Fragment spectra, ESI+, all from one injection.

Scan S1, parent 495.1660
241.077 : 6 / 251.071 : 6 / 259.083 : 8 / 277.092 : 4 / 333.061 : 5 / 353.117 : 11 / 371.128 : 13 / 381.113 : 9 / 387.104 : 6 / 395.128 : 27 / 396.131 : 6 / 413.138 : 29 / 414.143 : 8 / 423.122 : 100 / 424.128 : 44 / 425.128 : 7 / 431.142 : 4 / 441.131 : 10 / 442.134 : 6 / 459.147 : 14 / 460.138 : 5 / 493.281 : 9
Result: Best ion formula, uncertain: C27H27O9+. Estimated probability 0.52. Retention time: 3.9 min.
Annotated peaks: 251.071 C16H11O3+ | 259.083 C11H15O7+ | 277.092 C11H17O8+ | 333.061 C16H13O8+ | 353.117 C24H17O3+ | 371.128 C24H19O4+ | 381.113 C25H17O4+ | 395.128 C26H19O4+ | 413.138 C26H21O5+ (CH6O4 lost) | 423.122 C27H19O5+ (H8O4 lost) | 441.131 C27H21O6+ (3 H2O lost) | 459.147 C27H23O7+ (2 H2O lost)

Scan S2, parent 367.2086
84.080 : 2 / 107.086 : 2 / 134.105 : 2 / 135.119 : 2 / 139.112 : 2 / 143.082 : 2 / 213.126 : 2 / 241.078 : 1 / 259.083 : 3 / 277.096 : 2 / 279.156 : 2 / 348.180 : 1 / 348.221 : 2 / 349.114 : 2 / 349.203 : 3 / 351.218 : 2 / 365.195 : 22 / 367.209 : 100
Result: Best ion formula, uncertain: C18H32NaO6+. This scan alone may not settle the call. Retention time: 4.0 min.

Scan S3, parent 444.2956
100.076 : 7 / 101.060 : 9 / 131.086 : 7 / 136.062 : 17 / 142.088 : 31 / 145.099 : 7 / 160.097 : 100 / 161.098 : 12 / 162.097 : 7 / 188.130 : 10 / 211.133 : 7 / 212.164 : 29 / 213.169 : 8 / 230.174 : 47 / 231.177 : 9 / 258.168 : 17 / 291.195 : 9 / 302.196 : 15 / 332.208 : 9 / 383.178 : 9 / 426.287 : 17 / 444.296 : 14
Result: Best ion formula, uncertain: C23H42NO7+. Estimated probability 0.53. Retention time: 4.2 min.
Annotated peaks: 100.076 C5H10NO+ | 101.060 C5H9O2+ | 131.086 C10H11+ | 160.097 C7H14NO3+ | 211.133 C12H19O3+ | 212.164 C12H22NO2+ | 230.174 C12H24NO3+ | 302.196 C15H28NO5+ | 332.208 C16H30NO6+ | 426.287 C23H40NO6+ (H2O lost) | 444.296 C23H42NO7+ (precursor)

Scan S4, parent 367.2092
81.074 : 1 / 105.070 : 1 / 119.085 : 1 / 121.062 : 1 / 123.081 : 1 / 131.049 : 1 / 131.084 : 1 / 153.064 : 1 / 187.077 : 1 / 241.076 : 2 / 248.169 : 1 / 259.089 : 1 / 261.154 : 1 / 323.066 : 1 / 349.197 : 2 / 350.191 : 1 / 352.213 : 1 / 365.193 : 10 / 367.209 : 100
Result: Best ion formula, uncertain: C18H32NaO6+. This scan alone may not settle the call. Retention time: 4.0 min.

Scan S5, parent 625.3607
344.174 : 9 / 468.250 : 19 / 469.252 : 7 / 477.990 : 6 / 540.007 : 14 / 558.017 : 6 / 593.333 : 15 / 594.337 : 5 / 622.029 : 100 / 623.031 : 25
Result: Ion formula C34H49N4O7+; adduct and structure open. This scan alone may not settle the call. Much of the strong signal is not assigned to this ion. Retention time: 4.2 min.

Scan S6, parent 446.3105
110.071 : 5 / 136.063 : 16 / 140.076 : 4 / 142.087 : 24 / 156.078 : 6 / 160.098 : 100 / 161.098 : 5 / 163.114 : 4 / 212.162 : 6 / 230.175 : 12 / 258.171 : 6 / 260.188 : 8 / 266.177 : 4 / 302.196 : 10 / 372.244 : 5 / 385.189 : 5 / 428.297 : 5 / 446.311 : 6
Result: Best ion formula, uncertain: C23H44NO7+. Another ion of the same compound would help confirm this. Estimated probability 0.52. Retention time: 4.2 min.
Annotated peaks: 142.087 C7H12NO2+ | 160.098 C7H14NO3+ | 230.175 C12H24NO3+ | 258.171 C13H24NO4+ | 260.188 C13H26NO4+ | 302.196 C15H28NO5+ | 446.311 C23H44NO7+ (precursor)

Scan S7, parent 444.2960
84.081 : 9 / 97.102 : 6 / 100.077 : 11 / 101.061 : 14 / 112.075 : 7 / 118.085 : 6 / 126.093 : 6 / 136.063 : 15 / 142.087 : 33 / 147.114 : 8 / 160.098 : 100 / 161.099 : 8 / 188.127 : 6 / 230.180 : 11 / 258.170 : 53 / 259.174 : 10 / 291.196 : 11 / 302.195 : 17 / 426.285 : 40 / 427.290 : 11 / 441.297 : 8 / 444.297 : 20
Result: Ion formula C23H42NO7+; adduct and structure open. This scan alone may not settle the call. Estimated probability 0.95. Retention time: 4.1 min.
Annotated peaks: 84.081 C5H10N+ | 97.102 C7H13+ | 100.077 C5H10NO+ | 101.061 C5H9O2+ | 112.075 C6H10NO+ | 118.085 C5H12NO2+ | 142.087 C7H12NO2+ | 160.098 C7H14NO3+ | 188.127 C9H18NO3+ | 258.170 C13H24NO4+ | 302.195 C15H28NO5+ | 426.285 C23H40NO6+ (H2O lost)

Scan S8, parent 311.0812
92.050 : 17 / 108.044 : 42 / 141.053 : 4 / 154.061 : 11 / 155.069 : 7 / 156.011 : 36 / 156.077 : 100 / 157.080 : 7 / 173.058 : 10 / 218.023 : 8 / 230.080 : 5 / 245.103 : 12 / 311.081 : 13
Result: [M+H]+ of C12H14N4O4S, probably Sulfadimethoxine, COc1cc(NS(=O)(=O)c2ccc(N)cc2)nc(OC)n1. Likely class: Benzene and substituted derivatives. Estimated probability 0.79. Retention time: 3.9 min.
Annotated peaks: 92.050 C6H6N+ | 108.044 C6H6NO+ | 154.061 C6H8N3O2+ | 156.011 C6H6NO2S+ | 156.077 C6H10N3O2+ | 218.023 C6H8N3O4S+ (C6H7N lost) | 245.103 C12H13N4O2+ (H2O2S lost) | 311.081 C12H15N4O4S+ (precursor)
Candidates for C12H14N4O4S [M+H]+, with the chance of each: 0.79 Sulfadimethoxine, COc1cc(NS(=O)(=O)c2ccc(N)cc2)nc(OC)n1 | 0.09 sulphamoprine, COc1cc(OC)nc(NS(=O)(=O)c2ccc(N)cc2)n1 | 0.05 Sulfadoxine, COc1ncnc(NS(=O)(=O)c2ccc(N)cc2)c1OC | 0.07 other

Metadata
Organism or sample type: Ceratotherium simum simum
Mass spectrometer: maXis
Preparation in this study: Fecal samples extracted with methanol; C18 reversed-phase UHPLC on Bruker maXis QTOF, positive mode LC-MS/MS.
Sample: method: C18 UHPLC, Bruker maXis QTOF, positive mode; material: feces; extract: methanol
Study: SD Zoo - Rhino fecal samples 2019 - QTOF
